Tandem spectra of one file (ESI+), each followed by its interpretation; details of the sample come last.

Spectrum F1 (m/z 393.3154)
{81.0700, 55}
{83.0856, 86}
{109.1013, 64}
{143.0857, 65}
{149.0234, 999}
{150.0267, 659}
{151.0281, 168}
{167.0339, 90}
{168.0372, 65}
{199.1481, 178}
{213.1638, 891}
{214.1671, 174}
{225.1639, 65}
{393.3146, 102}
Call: Best ion formula, uncertain: C28H41O+. This spectrum alone may not be enough to confirm it. Some main peaks are unassigned, so the spectrum may be mixed. RT = 6.0 min

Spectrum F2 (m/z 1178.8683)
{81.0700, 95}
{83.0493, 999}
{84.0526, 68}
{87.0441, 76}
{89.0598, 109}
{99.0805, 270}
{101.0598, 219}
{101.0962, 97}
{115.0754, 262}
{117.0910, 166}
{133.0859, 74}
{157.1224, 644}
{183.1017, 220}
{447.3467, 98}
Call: Small ions: 157.1224 C9H17O2+, 101.0962 C6H13O+, 101.0598 C5H9O2+, 89.0598 C4H9O2+, 87.0441 C4H7O2+, 83.0493 C5H7O+, 81.0700 C6H9+. RT = 6.1 min

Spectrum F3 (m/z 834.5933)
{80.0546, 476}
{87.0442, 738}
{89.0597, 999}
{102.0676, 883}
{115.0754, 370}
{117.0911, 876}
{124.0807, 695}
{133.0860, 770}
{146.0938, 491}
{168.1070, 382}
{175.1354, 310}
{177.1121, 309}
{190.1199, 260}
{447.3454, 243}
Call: Small ions: 115.0754 C6H11O2+, 89.0597 C4H9O2+, 87.0442 C4H7O2+. Often a marker: 89.0597 (polyethylene glycol unit); isomers are possible. RT = 6.5 min

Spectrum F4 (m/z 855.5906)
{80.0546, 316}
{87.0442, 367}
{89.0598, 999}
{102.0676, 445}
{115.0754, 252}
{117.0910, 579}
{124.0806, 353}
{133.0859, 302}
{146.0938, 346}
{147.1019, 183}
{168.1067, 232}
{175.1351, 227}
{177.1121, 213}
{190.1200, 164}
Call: Small ions: 147.1019 C7H15O3+, 115.0754 C6H11O2+, 89.0598 C4H9O2+, 87.0442 C4H7O2+. Often a marker: 89.0598 (polyethylene glycol unit); isomers are possible. RT = 6.5 min

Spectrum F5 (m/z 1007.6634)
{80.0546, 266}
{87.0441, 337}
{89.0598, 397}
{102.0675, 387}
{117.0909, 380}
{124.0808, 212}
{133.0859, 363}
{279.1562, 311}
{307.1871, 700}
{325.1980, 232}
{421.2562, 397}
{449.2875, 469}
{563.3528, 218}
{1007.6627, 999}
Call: Small ions: 89.0598 C4H9O2+, 87.0441 C4H7O2+. Often a marker: 89.0598 (polyethylene glycol unit); isomers are possible. RT = 6.7 min

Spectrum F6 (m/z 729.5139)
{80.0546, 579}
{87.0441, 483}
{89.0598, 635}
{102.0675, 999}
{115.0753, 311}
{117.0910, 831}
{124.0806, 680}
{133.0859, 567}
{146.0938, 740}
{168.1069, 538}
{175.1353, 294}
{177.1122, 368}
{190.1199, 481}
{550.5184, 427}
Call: Small ions: 89.0598 C4H9O2+, 87.0441 C4H7O2+. Often a marker: 89.0598 (polyethylene glycol unit); isomers are possible. RT = 6.7 min

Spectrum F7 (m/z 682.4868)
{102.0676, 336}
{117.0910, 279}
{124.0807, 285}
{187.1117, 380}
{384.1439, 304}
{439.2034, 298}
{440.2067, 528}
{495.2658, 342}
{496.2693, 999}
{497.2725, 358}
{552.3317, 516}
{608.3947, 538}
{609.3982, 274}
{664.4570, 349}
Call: Best ion formula, uncertain: C42H67NO4P+. The selected precursor is its M+2 isotope peak. RT = 5.9 min

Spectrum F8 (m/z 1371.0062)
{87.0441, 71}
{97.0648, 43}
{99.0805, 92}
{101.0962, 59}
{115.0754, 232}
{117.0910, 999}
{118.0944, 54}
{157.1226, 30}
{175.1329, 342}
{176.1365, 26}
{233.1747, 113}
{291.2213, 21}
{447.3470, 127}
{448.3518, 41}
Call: [M+NH4]+ of C69H140O24, probably CC(O)COC(C)COC(C)COC(C)COC(C)COC(C)COC(C)COC(C)COC(C)COC(C)COC(C)COC(C)COC(C)COC(C)COC(C)COC(C)COC(C)COC(C)COC(C)COC(C)COC(C)COC(C)COC(C)CO. Confidence 0.72. RT = 6.0 min.
Structure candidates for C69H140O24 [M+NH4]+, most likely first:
- CC(O)COC(C)COC(C)COC(C)COC(C)COC(C)COC(C)COC(C)COC(C)COC(C)COC(C)COC(C)COC(C)COC(C)COC(C)COC(C)COC(C)COC(C)COC(C)COC(C)COC(C)COC(C)COC(C)CO: 72%
- other: 28%
Peak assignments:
- m/z 447.3470 C28H47O4+
- m/z 233.1747 C12H25O4+
- m/z 175.1329 C9H19O3+
- m/z 117.0910 C6H13O2+
- m/z 115.0754 C6H11O2+
- m/z 101.0962 C6H13O+
- m/z 99.0805 C6H11O+
- m/z 97.0648 C6H9O+
- m/z 87.0441 C4H7O2+

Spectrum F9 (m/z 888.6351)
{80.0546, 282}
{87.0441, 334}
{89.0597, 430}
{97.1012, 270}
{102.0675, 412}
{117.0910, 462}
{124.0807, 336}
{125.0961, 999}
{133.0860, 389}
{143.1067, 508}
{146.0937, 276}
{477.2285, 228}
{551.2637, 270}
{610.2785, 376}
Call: Small ions: 97.1012 C7H13+, 89.0597 C4H9O2+, 87.0441 C4H7O2+. Often a marker: 89.0597 (polyethylene glycol unit); isomers are possible. RT = 6.4 min

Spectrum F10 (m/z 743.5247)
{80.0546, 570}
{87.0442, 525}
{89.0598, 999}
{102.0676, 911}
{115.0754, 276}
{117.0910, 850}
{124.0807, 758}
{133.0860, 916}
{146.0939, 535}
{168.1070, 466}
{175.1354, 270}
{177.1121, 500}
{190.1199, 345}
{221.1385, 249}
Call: Small ions: 133.0860 C6H13O3+, 115.0754 C6H11O2+, 89.0598 C4H9O2+, 87.0442 C4H7O2+. Often a marker: 133.0860 (polyethylene glycol unit), 89.0598 (polyethylene glycol unit); isomers are possible. RT = 6.4 min

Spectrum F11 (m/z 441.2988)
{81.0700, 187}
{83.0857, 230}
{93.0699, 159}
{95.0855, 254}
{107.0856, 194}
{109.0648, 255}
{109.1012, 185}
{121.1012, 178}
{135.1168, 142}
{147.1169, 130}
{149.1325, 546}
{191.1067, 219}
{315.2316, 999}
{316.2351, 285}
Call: C28H41O4+; most likely C28H40O4 as [M+H]+. No structure assigned. Confidence 0.83. RT = 5.8 min.
Structure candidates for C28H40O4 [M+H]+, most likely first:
- Jiangxienone, CC(C)C(C)C=CC(C)C1CCC2C(=CC(=O)OC3(C)CCC=CC3=O)C(=O)CCC21C: 16%
- other: 84%
Peak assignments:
- m/z 315.2316 C21H31O2+
- m/z 191.1067 C12H15O2+
- m/z 149.1325 C11H17+
- m/z 147.1169 C11H15+
- m/z 135.1168 C10H15+
- m/z 121.1012 C9H13+
- m/z 109.1012 C8H13+
- m/z 109.0648 C7H9O+
- m/z 107.0856 C8H11+
- m/z 95.0855 C7H11+
- m/z 93.0699 C7H9+
- m/z 83.0857 C6H11+
- m/z 81.0700 C6H9+

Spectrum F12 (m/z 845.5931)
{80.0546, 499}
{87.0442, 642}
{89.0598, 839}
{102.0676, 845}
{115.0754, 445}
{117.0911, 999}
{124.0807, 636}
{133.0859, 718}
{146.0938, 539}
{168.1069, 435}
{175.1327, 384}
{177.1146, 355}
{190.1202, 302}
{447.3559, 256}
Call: Small ions: 117.0911 C6H13O2+, 89.0598 C4H9O2+, 87.0442 C4H7O2+. Often a marker: 89.0598 (polyethylene glycol unit); isomers are possible. RT = 6.7 min

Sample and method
Organism or sample type: Zea mays with Bacillus subtilis
Acquired on: Q-Exactive
Preparation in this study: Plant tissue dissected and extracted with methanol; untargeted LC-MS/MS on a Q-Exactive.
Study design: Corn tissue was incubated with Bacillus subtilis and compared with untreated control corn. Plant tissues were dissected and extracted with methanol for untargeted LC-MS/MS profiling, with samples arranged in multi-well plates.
Treatment: Bacillus subtilis inoculation
Material: corn plant tissue
Extract: methanol
Dataset: Corn-Bacillus Interaction V
Tags: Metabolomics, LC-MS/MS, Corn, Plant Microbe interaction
